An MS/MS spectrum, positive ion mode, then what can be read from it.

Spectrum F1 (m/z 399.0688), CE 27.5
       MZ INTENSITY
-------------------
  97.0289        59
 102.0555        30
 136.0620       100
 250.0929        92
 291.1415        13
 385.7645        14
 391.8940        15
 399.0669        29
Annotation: Small ions: 136.0620 C5H6N5+, 102.0555 C4H8NO2+, 97.0289 C5H5O2+. No confident formula. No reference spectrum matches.

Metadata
Study organism: Juncus setchuensis
Acquired on: Q Exactive
Study: Reference metabolome of Juncus setchuensis, several tissues, redundant spectra removed
